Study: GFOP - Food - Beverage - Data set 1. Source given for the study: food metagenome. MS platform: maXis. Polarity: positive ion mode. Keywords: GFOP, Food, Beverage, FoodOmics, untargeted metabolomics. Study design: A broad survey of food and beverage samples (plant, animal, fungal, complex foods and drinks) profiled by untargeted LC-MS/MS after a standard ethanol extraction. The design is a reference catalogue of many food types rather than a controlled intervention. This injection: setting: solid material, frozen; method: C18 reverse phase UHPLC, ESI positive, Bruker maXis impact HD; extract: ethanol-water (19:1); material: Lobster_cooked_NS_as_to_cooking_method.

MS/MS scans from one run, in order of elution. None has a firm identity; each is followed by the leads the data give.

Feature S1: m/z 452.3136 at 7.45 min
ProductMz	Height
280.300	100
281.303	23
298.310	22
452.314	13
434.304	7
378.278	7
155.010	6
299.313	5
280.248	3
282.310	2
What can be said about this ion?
A weak lead: LPE O-17:1, C22H46NO6P, [M+H]+. Estimated probability 0.63.
Annotated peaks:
- 280.300 = C19H38N+ loss of C3H9O6P
- 298.310 = C19H40NO+ loss of C3H7O5P
- 378.278 = C19H41NO4P+ loss of C3H6O2
- 434.304 = C22H45NO5P+ loss of H2O
- 452.314 = C22H47NO6P+ (precursor)

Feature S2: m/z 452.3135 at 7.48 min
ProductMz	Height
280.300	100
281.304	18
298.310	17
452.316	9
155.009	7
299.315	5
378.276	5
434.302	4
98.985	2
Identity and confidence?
A weak lead: LPE O-17:1, C22H46NO6P, [M+H]+. Estimated probability 0.63.
Annotated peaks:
- 280.300 = C19H38N+ loss of C3H9O6P
- 298.310 = C19H40NO+ loss of C3H7O5P
- 452.316 = C22H47NO6P+ (precursor)

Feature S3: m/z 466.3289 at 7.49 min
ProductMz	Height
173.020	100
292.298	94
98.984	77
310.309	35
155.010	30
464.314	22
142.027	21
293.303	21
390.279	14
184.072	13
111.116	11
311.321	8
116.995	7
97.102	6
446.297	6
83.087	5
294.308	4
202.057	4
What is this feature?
Likely the lipid LPE O-18:1 (C23H48NO6P, [M+H]+). This scan alone may not settle the call. Estimated probability 0.83.
Annotated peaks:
- 97.102 = C7H13+
- 98.984 = H4O4P+
- 111.116 = C8H15+
- 142.027 = C2H9NO4P+
- 155.010 = C3H8O5P+
- 173.020 = C3H10O6P+
- 390.279 = C20H41NO4P+ loss of C3H8O2

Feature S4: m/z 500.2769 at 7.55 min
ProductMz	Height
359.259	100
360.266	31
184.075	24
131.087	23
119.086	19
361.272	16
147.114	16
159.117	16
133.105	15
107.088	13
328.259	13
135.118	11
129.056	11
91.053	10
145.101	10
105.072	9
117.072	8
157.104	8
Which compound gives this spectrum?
Best ion formula, uncertain: C25H43NO7P+. Class: Glycerophospholipids. This scan alone may not settle the call. Estimated probability 0.78.
Annotated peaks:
- 119.086 = C9H11+
- 129.056 = C6H9O3+
- 135.118 = C10H15+
- 145.101 = C11H13+
- 159.117 = C12H15+
- 359.259 = C23H35O3+ loss of C2H8NO4P

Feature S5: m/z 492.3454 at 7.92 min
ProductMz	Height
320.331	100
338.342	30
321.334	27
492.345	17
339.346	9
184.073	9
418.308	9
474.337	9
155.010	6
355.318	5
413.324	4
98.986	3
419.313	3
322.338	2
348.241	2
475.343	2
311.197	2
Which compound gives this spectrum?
Likely the lipid LPE O-20:2 (C25H50NO6P, [M+H]+). Estimated probability 0.88.
Annotated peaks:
- 155.010 = C3H8O5P+
- 320.331 = C22H42N+ loss of C3H9O6P
- 338.342 = C22H44NO+ loss of C3H7O5P
- 418.308 = C22H45NO4P+ loss of C3H6O2
- 492.345 = C25H51NO6P+ (precursor)

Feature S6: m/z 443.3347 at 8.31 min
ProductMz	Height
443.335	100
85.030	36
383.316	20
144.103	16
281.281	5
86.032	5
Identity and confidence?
Best ion formula, uncertain: C23H48NaO6+. This ion alone may not settle the call.

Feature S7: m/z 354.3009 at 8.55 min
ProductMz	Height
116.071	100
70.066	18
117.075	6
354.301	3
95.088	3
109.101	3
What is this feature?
Likely N-Palmitoyl proline, CCCCCCCCCCCCCCCC(=O)N1CCCC1C(=O)O or a close isomer (C21H39NO3, [M+H]+). Class: Carboxylic acids and derivatives. Estimated probability 0.78.
Ranked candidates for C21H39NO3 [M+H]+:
- N-Palmitoyl proline, CCCCCCCCCCCCCCCC(=O)N1CCCC1C(=O)O: 0.78
- something else: 0.22
Annotated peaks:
- 116.071 = C5H10NO2+
- 354.301 = C21H40NO3+ (precursor)

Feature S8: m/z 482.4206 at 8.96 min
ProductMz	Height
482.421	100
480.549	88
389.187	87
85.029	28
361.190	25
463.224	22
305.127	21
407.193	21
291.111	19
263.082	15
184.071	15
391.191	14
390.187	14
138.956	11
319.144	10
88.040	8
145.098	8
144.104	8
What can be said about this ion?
Composition C29H56NO4+; not identified further. This scan alone may not settle the call. Much of the strong signal is not assigned to this ion.

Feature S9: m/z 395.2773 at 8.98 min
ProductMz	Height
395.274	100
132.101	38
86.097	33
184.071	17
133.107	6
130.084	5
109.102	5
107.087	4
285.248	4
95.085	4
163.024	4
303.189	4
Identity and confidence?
By mass alone: 109.102 C8H13+, 95.085 C7H11+. No confident formula. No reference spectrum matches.

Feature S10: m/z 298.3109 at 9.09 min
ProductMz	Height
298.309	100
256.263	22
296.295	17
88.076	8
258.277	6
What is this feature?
Ion C19H40NO+, likely [M+H]+ of C19H39NO; structure open. Estimated probability 0.89.
Ranked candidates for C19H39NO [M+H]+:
- Palmitoylisopropylamide, CCCCCCCCCCCCCCCC(=O)NC(C)C: 0.35
- Hexadecanoic acid propylamide, CCCCCCCCCCCCCCCC(=O)NCCC: 0.09
- something else: 0.56
Annotated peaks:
- 88.076 = C4H10NO+
- 256.263 = C16H34NO+ loss of C3H6
- 298.309 = C19H40NO+ (precursor)

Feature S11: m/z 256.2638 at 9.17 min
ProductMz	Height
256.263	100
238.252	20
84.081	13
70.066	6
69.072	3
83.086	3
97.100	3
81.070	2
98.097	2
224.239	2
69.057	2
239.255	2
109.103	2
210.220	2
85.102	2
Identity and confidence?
Ion C16H34NO+, likely [M+H]+ of C16H33NO; structure open.

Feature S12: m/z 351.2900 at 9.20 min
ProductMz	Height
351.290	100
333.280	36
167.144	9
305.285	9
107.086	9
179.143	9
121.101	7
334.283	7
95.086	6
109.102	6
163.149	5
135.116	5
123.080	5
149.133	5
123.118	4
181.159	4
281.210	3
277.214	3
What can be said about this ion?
Tentatively 3,4-Dimethyl-5-pentyl-2-furanundecanoic acid, CCCCCc1oc(CCCCCCCCCCC(=O)O)c(C)c1C or a related isomer (C22H38O3, [M+H]+). Estimated probability 0.52.
Ranked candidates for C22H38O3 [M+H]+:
- 3,4-Dimethyl-5-pentyl-2-furanundecanoic acid, CCCCCc1oc(CCCCCCCCCCC(=O)O)c(C)c1C: 0.41
- 11-(5-hexyl-4-methylfuran-2-yl)undecanoic acid, CCCCCCc1oc(CCCCCCCCCCC(=O)O)cc1C: 0.04
- something else: 0.55
Annotated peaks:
- 95.086 = C7H11+
- 107.086 = C8H11+
- 109.102 = C8H13+
- 121.101 = C9H13+
- 123.080 = C8H11O+
- 149.133 = C11H17+
- 163.149 = C12H19+ loss of C10H20O3
- 167.144 = C11H19O+ loss of C11H20O2
- 179.143 = C12H19O+ loss of C10H20O2
- 181.159 = C12H21O+ loss of C10H18O2
- 305.285 = C21H37O+ loss of CH2O2
- 333.280 = C22H37O2+ loss of H2O
- 351.290 = C22H39O3+ (precursor)

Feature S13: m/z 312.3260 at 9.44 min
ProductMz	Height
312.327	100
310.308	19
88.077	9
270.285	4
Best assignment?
Best ion formula, uncertain: C20H42NO+.

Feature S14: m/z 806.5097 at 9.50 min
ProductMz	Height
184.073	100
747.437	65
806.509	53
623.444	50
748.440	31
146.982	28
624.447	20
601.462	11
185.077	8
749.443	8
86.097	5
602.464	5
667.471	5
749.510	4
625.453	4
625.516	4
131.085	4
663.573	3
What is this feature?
Losses from the precursor: C3H9N to 747.437. By mass alone: 86.097 C5H12N+. No confident formula. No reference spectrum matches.

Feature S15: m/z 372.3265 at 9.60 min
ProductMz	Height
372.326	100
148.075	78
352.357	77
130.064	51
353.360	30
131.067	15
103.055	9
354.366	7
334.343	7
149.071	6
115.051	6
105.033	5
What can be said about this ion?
Composition C25H42NO+; not identified further. This scan alone may not settle the call.

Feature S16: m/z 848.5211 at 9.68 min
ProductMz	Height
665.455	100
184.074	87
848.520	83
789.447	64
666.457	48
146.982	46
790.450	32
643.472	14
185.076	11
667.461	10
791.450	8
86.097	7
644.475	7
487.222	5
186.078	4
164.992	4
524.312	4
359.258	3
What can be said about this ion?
Likely the lipid PC 40:10 (C48H76NO8P, [M+Na]+). Estimated probability 0.73.
Annotated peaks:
- 86.097 = C5H12N+
- 146.982 = C2H5NaO4P+
- 164.992 = C2H7NaO5P+
- 487.222 = C25H37NaO6P+
- 789.447 = C45H67NaO8P+ loss of C3H9N
- 848.520 = C48H76NNaO8P+ (precursor)

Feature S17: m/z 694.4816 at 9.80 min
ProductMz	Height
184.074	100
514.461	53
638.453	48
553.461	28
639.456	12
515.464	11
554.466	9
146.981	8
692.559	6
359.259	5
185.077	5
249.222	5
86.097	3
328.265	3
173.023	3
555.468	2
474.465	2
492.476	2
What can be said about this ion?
Best ion formula, uncertain: C39H69NO7P+. Estimated probability 0.76.
Annotated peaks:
- 249.222 = C17H29O+
- 359.259 = C23H35O3+
- 514.461 = C34H60NO2+ loss of C5H9O5P

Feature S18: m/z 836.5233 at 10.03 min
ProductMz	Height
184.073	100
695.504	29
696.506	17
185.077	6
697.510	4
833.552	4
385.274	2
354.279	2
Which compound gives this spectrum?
Best ion formula, uncertain: C49H75NO8P+. Class: Glycerophospholipids. Estimated probability 0.59.
Annotated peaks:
- 695.504 = C47H67O4+ loss of C2H8NO4P

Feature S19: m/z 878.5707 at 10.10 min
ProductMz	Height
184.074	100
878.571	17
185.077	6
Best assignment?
Likely the lipid PC 44:12 (C52H80NO8P, [M+H]+). Estimated probability 0.83.

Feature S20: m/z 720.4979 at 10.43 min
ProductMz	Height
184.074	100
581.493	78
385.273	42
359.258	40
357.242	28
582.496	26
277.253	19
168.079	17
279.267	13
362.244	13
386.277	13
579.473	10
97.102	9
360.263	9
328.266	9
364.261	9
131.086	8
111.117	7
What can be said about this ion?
Best ion formula, uncertain: C41H71NO7P+. Class: Glycerophospholipids. Estimated probability 0.79.
Annotated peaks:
- 97.102 = C7H13+
- 111.117 = C8H15+
- 131.086 = C10H11+
- 168.079 = C5H15NO3P+
- 277.253 = C19H33O+
- 357.242 = C23H33O3+
- 359.258 = C23H35O3+
- 364.261 = C18H39NO4P+
- 581.493 = C39H65O3+ loss of C2H6NO4P

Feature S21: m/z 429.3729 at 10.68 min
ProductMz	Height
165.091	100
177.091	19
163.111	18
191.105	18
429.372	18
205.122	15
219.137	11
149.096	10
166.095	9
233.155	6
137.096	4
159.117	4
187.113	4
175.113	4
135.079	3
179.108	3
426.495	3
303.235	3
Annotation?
Ion C29H49O2+, likely [M+H]+ of C29H48O2; structure open. Class: Prenol lipids. Estimated probability 0.72.
Ranked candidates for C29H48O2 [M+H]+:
- C=C(C)CCCC(C)CCCC(C)CCCC1(C)CCc2c(C)c(O)c(C)c(C)c2O1: 0.30
- C=C(C)C(CCC(C)CCCC(C)C)CCC1(C)CCc2c(C)c(O)c(C)c(C)c2O1: 0.03
- something else: 0.67
Annotated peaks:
- 137.096 = C9H13O+
- 149.096 = C10H13O+
- 163.111 = C11H15O+
- 165.091 = C10H13O2+
- 177.091 = C11H13O2+
- 205.122 = C13H17O2+
- 233.155 = C15H21O2+ loss of C14H28
- 429.372 = C29H49O2+ (precursor)

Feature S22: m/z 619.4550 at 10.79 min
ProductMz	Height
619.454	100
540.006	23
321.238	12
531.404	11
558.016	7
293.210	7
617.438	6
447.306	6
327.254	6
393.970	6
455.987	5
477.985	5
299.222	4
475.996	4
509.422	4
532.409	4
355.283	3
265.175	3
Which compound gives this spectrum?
Best ion formula, uncertain: C35H64NaO7+.

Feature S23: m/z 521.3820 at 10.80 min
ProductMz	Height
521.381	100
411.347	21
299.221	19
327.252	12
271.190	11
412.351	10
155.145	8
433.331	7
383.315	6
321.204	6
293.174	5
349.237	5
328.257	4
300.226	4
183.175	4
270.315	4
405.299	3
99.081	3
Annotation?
Ion C29H54NaO6+, likely [M+Na]+ of C29H54O6; structure open. Class: Glycerolipids. Estimated probability 0.96.
Annotated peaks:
- 99.081 = C6H11O+
- 183.175 = C12H23O+
- 271.190 = C15H27O4+
- 293.174 = C15H26NaO4+
- 299.221 = C17H31O4+
- 321.204 = C17H30NaO4+
- 327.252 = C19H35O4+ loss of C10H19NaO2
- 405.299 = C23H42NaO4+ loss of C6H12O2
- 411.347 = C25H47O4+ loss of C4H7NaO2
- 433.331 = C27H45O4+ loss of C2H9NaO2
- 521.381 = C29H54NaO6+ (precursor)

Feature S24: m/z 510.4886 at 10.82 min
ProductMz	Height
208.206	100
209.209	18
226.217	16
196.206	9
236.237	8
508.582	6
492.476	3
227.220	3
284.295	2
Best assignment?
Likely the lipid Cer 32:1;O2 (C32H63NO3, [M+H]+). Estimated probability 0.75.
Annotated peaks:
- 196.206 = C13H26N+
- 208.206 = C14H26N+
- 226.217 = C14H28NO+
- 236.237 = C16H30N+

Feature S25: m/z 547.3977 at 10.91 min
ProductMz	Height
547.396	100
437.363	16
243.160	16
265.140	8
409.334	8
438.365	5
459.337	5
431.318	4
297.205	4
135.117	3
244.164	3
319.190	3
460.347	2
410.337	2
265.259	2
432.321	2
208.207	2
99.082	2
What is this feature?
Best ion formula, uncertain: C31H56NaO6+.
Annotated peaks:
- 135.117 = C10H15+
- 243.160 = C13H23O4+
- 297.205 = C15H30NaO4+
- 319.190 = C17H28NaO4+
- 437.363 = C27H49O4+ loss of C4H7NaO2
- 547.396 = C31H56NaO6+ (precursor)
